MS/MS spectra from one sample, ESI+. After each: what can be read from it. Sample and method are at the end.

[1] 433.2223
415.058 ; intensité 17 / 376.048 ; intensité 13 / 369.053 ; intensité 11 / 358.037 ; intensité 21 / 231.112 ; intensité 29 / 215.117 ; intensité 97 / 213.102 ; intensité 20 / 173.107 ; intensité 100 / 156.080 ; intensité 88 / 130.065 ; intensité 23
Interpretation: Ion formula probably C25H29N4O3+. Estimated probability 0.51. RT = 4.5 min.
Annotated peaks: 231.112 C13H15N2O2+ | 215.117 C13H15N2O+ | 213.102 C13H13N2O+ | 173.107 C11H13N2+ | 156.080 C11H10N+ | 130.065 C9H8N+

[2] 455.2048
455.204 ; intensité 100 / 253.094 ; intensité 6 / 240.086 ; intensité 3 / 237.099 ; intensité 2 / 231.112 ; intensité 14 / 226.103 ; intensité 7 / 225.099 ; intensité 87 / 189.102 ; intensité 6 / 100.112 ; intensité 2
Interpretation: C22H32KN4O4+; most likely C22H32N4O4 as [M+K]+. No structure assigned. Another ion of the same compound would help confirm this. Estimated probability 0.88. RT = 4.6 min.
Annotated peaks: 455.204 precursor | 253.094 C10H18KN2O3+ | 231.112 C13H15N2O2+ | 225.099 C9H18KN2O2+ | 189.102 C11H13N2O+

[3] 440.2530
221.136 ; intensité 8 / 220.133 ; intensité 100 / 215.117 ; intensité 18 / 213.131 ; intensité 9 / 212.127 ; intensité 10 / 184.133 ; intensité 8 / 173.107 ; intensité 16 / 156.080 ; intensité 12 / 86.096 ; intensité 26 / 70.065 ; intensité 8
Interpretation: Candidate ion formulas, none certain: C25H34N3O4+, score 0.87. The first would be C25H33N3O4 as [M+H]+. If C25H34N3O4+: assigned ions: 220.133 C13H18NO2+, 215.117 C13H15N2O+, 212.127 C11H18NO3+, 184.133 C10H18NO2+, 173.107 C11H13N2+, 156.080 C11H10N+, 86.096 C5H12N+, 70.065 C4H8N+. RT = 4.6 min

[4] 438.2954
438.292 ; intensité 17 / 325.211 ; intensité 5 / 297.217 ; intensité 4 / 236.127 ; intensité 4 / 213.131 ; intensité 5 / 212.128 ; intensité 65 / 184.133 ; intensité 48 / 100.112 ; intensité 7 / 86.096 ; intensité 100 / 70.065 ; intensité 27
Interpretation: C23H40N3O5+; most likely C23H39N3O5 as [M+H]+. No structure assigned. Estimated probability 0.82. RT = 4.6 min.
Annotated peaks: 438.292 precursor | 325.211 C17H29N2O4+ (loss of C6H11NO) | 236.127 C13H18NO3+ | 212.128 C11H18NO3+ | 184.133 C10H18NO2+ | 100.112 C6H14N+ | 86.096 C5H12N+ | 70.065 C4H8N+

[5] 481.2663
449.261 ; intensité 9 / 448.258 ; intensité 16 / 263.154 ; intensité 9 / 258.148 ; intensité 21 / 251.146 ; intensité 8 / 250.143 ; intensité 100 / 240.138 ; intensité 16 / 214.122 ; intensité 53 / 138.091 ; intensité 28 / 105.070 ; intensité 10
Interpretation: Fragments with one fitting formula: 138.091 C8H12NO+, 105.070 C8H9+. RT = 4.6 min

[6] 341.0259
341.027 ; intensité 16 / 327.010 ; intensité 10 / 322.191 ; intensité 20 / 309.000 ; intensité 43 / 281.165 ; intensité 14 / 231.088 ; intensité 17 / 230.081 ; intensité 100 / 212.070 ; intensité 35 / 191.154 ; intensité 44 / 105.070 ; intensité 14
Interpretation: C15H10NaO8+; most likely C15H10O8 as [M+Na]+. No structure assigned. Some main peaks are unassigned, so the spectrum may be mixed. RT = 4.6 min

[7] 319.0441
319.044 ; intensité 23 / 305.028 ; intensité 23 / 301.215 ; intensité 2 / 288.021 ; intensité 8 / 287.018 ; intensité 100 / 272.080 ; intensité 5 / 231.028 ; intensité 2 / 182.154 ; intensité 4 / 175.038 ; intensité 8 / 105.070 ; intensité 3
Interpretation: Tentatively Lateropyrone, COC(=O)c1oc(=O)c2c(O)c3c(=O)cc(C)oc3cc2c1O or a related isomer (C15H10O8, [M+H]+). Estimated probability 0.65. RT = 4.7 min.
Possible structures for C15H10O8 [M+H]+ (probability): Lateropyrone, COC(=O)c1oc(=O)c2c(O)c3c(=O)cc(C)oc3cc2c1O 42% | COC(=O)c1c(C)c2c(=O)cc(O)c3c(O)oc(O)c(c1=O)c32 15% | other 43%
Annotated peaks: 319.044 precursor | 305.028 C14H9O8+ (loss of CH2) | 175.038 C10H7O3+ (loss of C5H4O5)

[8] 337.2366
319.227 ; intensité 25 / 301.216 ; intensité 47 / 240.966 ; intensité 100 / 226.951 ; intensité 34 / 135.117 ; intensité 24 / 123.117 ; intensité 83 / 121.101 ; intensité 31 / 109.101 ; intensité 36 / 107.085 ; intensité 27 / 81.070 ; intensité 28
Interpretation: C20H33O4+; most likely C20H32O4 as [M+H]+. No structure assigned. Estimated probability 0.94. RT = 4.7 min.
Annotated peaks: 319.227 C20H31O3+ (loss of H2O) | 301.216 C20H29O2+ (loss of 2 H2O) | 135.117 C10H15+ | 123.117 C9H15+ | 121.101 C9H13+ | 109.101 C8H13+ | 107.085 C8H11+ | 81.070 C6H9+

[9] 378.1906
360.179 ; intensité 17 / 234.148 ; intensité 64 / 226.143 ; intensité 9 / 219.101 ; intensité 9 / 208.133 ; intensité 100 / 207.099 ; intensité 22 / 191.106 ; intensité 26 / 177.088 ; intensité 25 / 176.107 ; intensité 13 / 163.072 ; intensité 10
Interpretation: C20H28NO6+; most likely C20H27NO6 as [M+H]+. No structure assigned. Estimated probability 0.78. RT = 4.7 min.
Annotated peaks: 360.179 C20H26NO5+ (loss of H2O) | 234.148 C14H20NO2+ (loss of C6H8O4) | 226.143 C12H20NO3+ (loss of C8H8O3) | 219.101 C13H15O3+ (loss of C7H13NO3) | 208.133 C12H18NO2+ (loss of C8H10O4) | 191.106 C12H15O2+ (loss of C8H13NO4) | 176.107 C11H14NO+

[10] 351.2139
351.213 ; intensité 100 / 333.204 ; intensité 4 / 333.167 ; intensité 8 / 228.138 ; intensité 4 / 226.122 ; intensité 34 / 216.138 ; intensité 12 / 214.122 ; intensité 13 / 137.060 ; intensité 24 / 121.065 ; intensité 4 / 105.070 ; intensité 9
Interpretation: Ion formula C18H32NaO5+; adduct and structure open. A better scan would help confirm this. RT = 4.7 min

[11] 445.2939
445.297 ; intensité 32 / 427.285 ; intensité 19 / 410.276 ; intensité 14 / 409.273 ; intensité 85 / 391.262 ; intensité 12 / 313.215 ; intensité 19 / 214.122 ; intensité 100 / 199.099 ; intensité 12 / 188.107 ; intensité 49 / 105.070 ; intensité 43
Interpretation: Ion formula probably C27H41O5+. RT = 4.7 min

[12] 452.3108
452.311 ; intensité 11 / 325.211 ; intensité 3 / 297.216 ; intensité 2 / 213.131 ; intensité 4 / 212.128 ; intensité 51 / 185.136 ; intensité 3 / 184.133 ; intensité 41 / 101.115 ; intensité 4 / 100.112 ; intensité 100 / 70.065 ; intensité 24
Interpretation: Ion formula probably C24H42N3O5+. Estimated probability 0.81. RT = 4.8 min.
Annotated peaks: 452.311 precursor | 212.128 C11H18NO3+ | 184.133 C10H18NO2+ | 100.112 C6H14N+ | 70.065 C4H8N+

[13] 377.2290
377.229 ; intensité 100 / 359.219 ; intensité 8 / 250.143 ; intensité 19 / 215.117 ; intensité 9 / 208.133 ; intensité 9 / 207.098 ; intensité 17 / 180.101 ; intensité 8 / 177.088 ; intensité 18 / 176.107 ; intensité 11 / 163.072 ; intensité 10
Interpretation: Neutral losses: H2O to 359.219. RT = 4.8 min

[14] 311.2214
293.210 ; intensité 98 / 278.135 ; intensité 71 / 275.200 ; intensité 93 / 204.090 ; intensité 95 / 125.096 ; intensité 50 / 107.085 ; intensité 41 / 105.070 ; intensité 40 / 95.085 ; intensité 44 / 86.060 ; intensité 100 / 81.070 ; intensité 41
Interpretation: Ion formula C18H31O4+; adduct and structure open. Estimated probability 0.92. RT = 4.8 min.
Annotated peaks: 293.210 C18H29O3+ (loss of H2O) | 275.200 C18H27O2+ (loss of 2 H2O) | 125.096 C8H13O+ (loss of C10H18O3) | 107.085 C8H11+ | 105.070 C8H9+ | 95.085 C7H11+ | 81.070 C6H9+

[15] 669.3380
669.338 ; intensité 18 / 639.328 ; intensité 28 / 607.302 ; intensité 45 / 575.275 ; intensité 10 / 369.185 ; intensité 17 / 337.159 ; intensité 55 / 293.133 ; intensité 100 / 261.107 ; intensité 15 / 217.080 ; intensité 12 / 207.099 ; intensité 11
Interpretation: Ion formula probably C24H46N12NaO9+. Estimated probability 0.68. RT = 4.8 min.
Possible structures for C24H46N12O9 [M+Na]+ (probability): COCN(COC)c1nc(NCOCNc2nc(N(COC)COC)nc(N(COC)COC)n2)nc(N(COC)COC)n1 18% | other 82%
Annotated peaks: 669.338 precursor | 639.328 C23H44N12NaO8+ (loss of CH2O) | 607.302 C22H40N12NaO7+ (loss of C2H6O2) | 217.080 C7H10N6NaO+

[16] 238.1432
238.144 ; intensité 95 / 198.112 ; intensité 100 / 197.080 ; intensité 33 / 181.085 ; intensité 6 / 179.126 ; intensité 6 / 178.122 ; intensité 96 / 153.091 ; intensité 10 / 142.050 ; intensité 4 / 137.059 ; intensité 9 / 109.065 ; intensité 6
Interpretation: Ion formula probably C13H20NO3+. Estimated probability 0.62. RT = 4.8 min.
Annotated peaks: 238.144 precursor | 198.112 C10H16NO3+ (loss of C3H4) | 181.085 C10H13O3+ (loss of C3H7N) | 178.122 C11H16NO+ (loss of C2H4O2) | 153.091 C9H13O2+ (loss of C4H7NO) | 142.050 C6H8NO3+ (loss of C7H12) | 137.059 C8H9O2+ (loss of C5H11NO) | 109.065 C7H9O+ (loss of C6H11NO2)

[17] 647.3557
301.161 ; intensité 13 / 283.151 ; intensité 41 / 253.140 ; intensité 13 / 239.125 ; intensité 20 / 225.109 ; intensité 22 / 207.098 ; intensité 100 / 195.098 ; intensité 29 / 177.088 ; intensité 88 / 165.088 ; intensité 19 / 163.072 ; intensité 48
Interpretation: Ion formula probably C24H47N12O9+. Estimated probability 0.54. RT = 4.8 min.
Possible structures for C24H46N12O9 [M+H]+ (probability): COCN(COC)c1nc(NCOCNc2nc(N(COC)COC)nc(N(COC)COC)n2)nc(N(COC)COC)n1 33% | other 67%
Annotated peaks: 301.161 C11H21N6O4+ | 283.151 C11H19N6O3+ | 253.140 C10H17N6O2+ | 239.125 C9H15N6O2+ | 225.109 C8H13N6O2+ | 207.098 C8H11N6O+ | 195.098 C7H11N6O+ | 177.088 C7H9N6+ | 165.088 C6H9N6+ | 163.072 C6H7N6+

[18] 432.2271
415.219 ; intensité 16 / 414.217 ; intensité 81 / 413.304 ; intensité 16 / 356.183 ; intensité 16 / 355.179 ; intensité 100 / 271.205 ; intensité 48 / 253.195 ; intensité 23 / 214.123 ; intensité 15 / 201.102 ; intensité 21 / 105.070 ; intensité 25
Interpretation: Ion formula probably C26H30N3O3+. Estimated probability 0.85. RT = 4.9 min.
Annotated peaks: 414.217 C26H28N3O2+ (loss of H2O) | 355.179 C24H23N2O+ (loss of C2H7NO2) | 253.195 C19H25+ (loss of C7H5N3O3) | 214.123 C14H16NO+ | 201.102 C12H13N2O+ | 105.070 C8H9+

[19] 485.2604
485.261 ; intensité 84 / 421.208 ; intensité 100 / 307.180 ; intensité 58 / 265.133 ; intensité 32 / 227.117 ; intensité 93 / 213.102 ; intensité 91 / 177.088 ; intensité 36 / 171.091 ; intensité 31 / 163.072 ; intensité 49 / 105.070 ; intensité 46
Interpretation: Fragments with one fitting formula: 171.091 C11H11N2+, 105.070 C8H9+. RT = 4.9 min

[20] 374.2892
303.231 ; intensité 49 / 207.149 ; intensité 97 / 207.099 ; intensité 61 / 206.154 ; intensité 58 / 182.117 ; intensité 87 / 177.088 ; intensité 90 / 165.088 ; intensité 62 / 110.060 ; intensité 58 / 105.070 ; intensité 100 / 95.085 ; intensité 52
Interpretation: Ion formula probably C20H40NO5+. Estimated probability 0.86. RT = 4.9 min.
Annotated peaks: 303.231 C20H31O2+ (loss of H9NO3) | 182.117 C10H16NO2+ (loss of C10H24O3) | 105.070 C8H9+ | 95.085 C7H11+

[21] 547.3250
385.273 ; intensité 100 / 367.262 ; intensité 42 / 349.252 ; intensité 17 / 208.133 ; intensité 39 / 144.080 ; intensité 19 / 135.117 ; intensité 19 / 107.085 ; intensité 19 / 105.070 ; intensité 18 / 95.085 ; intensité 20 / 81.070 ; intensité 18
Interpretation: C31H47O8+; most likely C31H46O8 as [M+H]+. No structure assigned. Estimated probability 0.83. RT = 4.9 min.
Annotated peaks: 385.273 C25H37O3+ (loss of C6H10O5) | 367.262 C25H35O2+ (loss of C6H12O6) | 349.252 C25H33O+ (loss of C6H14O7) | 135.117 C10H15+ | 107.085 C8H11+ | 105.070 C8H9+ | 95.085 C7H11+ | 81.070 C6H9+

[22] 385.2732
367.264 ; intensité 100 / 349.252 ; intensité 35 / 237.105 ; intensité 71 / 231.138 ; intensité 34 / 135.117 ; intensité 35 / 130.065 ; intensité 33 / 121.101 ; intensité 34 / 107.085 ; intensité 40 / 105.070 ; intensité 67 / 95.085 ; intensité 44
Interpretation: Neutral losses: H2O to 367.264, 2 H2O to 349.252. Fragments with one fitting formula: 135.117 C10H15+, 130.065 C9H8N+, 121.101 C9H13+, 107.085 C8H11+, 105.070 C8H9+, 95.085 C7H11+. RT = 4.9 min

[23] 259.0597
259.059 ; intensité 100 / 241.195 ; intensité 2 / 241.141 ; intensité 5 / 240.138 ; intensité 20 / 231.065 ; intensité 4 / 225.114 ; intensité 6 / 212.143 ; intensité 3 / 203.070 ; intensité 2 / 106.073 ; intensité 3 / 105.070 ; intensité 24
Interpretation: Ion formula probably C14H11O5+. RT = 4.9 min

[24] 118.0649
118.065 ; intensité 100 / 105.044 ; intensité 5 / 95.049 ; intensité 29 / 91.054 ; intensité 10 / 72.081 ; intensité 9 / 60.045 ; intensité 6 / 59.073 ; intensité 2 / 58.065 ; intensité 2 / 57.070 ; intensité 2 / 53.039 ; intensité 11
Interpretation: Ion formula probably C8H8N+. RT = 5.0 min

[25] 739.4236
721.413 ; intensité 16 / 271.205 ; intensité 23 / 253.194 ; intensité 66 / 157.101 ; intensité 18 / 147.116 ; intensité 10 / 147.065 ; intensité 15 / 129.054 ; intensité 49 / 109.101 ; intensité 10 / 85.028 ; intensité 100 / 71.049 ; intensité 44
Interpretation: Tentatively CC1OC(OC2C(OC3CCC4(C)C(=CCC5C4CCC4(C)C5CC5OC6(CCC(CO)CO6)C(C)C54)C3)OC(CO)C(O)C2O)C(O)C(O)C1O or a related isomer (C39H62O13, [M+H]+). Estimated probability 0.52. RT = 5.0 min.
Annotated peaks: 721.413 C39H61O12+ (loss of H2O) | 271.205 C19H27O+ | 253.194 C19H25+ | 157.101 C12H13+ | 147.116 C11H15+ | 147.065 C6H11O4+ | 129.054 C6H9O3+ | 109.101 C8H13+ | 85.028 C4H5O2+ | 71.049 C4H7O+

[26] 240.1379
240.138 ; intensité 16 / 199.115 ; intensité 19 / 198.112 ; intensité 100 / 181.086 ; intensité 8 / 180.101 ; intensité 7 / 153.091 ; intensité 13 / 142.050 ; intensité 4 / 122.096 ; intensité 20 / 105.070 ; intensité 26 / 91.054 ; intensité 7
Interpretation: C16H18NO+; most likely C16H17NO as [M+H]+. No structure assigned. Some main peaks are unassigned, so the spectrum may be mixed. RT = 5.0 min

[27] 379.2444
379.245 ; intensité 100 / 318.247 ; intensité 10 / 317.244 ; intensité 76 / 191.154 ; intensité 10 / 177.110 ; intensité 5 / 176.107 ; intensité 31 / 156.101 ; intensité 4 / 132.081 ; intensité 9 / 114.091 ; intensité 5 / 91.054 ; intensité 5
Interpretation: Ion formula probably C20H36NaO5+. A better scan would help confirm this. Estimated probability 0.88. RT = 5.0 min.
Annotated peaks: 379.245 precursor | 317.244 C19H34NaO2+ (loss of CH2O3) | 91.054 C7H7+

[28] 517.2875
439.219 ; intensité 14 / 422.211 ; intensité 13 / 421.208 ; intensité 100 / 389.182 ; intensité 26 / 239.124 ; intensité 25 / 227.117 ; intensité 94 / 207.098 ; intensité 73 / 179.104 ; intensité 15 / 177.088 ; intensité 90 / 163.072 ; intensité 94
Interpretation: Candidate ion formulas, none certain: C26H42N2NaO7+, score 0.12. RT = 5.0 min

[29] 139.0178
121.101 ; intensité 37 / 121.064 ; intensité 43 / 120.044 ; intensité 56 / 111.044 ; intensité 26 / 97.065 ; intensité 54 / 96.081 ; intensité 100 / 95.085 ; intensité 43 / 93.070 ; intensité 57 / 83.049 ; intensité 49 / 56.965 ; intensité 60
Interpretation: Likely calcium adduct ion: CaC4H7N2O+. A better scan would help confirm this. Estimated probability 0.77. RT = 5.0 min

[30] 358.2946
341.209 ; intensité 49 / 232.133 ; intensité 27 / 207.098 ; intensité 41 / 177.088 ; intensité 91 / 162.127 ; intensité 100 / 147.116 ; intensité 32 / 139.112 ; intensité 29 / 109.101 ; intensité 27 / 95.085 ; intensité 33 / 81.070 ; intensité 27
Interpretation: Ion formula probably C20H40NO4+. Estimated probability 0.57. RT = 5.0 min.
Annotated peaks: 162.127 C11H16N+ (loss of C9H24O4) | 147.116 C11H15+ | 139.112 C9H15O+ | 109.101 C8H13+ | 95.085 C7H11+ | 81.070 C6H9+

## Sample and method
Species: Alternaria
MS platform: Q Exactive
Study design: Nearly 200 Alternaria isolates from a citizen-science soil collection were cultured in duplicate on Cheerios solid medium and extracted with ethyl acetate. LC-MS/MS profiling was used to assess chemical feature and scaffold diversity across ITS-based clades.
Sample metadata: extract: ethyl acetate; method: C18 reverse phase, positive ESI, Q Exactive; time: 3 weeks; material: fungal culture extract
Title: Chemical and Genetic Fungal Diversity
Tags: LCMS, ALTERNARIA
